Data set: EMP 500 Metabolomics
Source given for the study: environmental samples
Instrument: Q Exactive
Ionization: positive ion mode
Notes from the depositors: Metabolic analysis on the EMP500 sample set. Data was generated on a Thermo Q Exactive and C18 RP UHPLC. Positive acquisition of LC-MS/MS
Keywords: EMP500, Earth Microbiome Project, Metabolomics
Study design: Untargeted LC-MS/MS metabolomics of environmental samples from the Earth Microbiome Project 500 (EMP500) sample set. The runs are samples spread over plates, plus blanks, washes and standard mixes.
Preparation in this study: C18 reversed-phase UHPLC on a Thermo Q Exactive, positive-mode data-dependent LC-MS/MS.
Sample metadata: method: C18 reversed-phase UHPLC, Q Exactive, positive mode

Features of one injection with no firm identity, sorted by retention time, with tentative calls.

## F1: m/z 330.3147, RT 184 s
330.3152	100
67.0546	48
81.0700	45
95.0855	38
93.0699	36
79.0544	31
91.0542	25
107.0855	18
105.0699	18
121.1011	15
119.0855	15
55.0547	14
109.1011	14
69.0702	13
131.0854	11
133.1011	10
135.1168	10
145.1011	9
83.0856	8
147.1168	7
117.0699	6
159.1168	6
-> Assigned ions: 95.0855 C7H11+, 93.0699 C7H9+, 91.0542 C7H7+, 81.0700 C6H9+, 79.0544 C6H7+, 67.0546 C5H7+. Tentative composition C23H40N+.

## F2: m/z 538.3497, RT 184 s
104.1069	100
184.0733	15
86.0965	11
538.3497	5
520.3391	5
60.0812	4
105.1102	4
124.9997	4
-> Fragments: 520.3391 C26H51NO7P+, 184.0733 C5H15NO4P+, 104.1069 C5H14NO+, 86.0965 C5H12N+. Probably LPC 18:1;O, C26H52NO8P, as [M+H]+.

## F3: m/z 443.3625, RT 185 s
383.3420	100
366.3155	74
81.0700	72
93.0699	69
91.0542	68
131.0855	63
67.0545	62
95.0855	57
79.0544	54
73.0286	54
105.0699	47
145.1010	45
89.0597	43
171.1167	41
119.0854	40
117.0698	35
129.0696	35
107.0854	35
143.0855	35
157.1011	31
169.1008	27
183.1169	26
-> Precursor loses C2H4O2 to 383.3420. Main product ions: 383.3420 C26H43N2+, 366.3155 C26H40N+. Tentative composition C28H47N2O2+.

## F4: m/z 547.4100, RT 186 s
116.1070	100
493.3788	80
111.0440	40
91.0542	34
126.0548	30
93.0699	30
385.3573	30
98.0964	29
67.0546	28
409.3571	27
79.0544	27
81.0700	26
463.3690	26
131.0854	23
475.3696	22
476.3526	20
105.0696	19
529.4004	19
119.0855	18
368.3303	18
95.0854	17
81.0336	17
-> Precursor loses H2O to 529.4004, 3 H2O to 493.3788, C6H10O5 to 385.3573. Main product ions: 493.3788 C32H49N2O2+, 126.0548 C6H8NO2+, 116.1070 C6H14NO+, 111.0440 C6H7O2+, 93.0699 C7H9+, 91.0542 C7H7+. C32H55N2O5+; most likely C32H54N2O5 as [M+H]+. No structure assigned.

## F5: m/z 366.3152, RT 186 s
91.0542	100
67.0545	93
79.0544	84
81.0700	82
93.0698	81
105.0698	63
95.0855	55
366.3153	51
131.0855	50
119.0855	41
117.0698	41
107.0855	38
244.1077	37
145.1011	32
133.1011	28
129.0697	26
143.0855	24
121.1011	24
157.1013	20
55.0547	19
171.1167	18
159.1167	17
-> Candidate ion formulas, none certain: C26H40N+ 0.85. If C26H40N+: main product ions: 91.0542 C7H7+, 81.0700 C6H9+, 79.0544 C6H7+, 67.0545 C5H7+. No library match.

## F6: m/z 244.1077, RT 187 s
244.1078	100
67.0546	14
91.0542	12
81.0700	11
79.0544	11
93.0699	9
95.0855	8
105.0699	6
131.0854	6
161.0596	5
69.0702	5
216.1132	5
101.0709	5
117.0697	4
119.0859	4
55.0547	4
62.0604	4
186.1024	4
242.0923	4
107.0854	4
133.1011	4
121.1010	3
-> Precursor loses CO to 216.1132. Fragment formulas: 95.0855 C7H11+, 93.0699 C7H9+, 91.0542 C7H7+, 81.0700 C6H9+, 79.0544 C6H7+, 67.0546 C5H7+. Tentative composition C13H14N3O2+.

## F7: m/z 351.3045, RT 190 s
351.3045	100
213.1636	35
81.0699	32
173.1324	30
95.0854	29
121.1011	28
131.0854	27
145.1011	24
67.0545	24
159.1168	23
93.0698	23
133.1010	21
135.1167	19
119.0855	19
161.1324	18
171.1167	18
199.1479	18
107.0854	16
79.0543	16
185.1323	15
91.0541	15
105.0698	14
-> Fragment formulas: 213.1636 C16H21+, 173.1324 C13H17+, 95.0854 C7H11+, 81.0699 C6H9+. Tentative composition C26H39+.

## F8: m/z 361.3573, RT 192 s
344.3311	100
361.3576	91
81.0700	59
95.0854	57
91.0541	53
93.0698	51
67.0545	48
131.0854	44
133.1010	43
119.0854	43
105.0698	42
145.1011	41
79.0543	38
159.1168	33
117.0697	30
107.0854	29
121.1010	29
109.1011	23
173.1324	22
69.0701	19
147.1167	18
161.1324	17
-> Precursor loses NH3 to 344.3311. C24H45N2+; most likely C24H44N2 as [M+H]+. No structure assigned. A better scan would help confirm this.
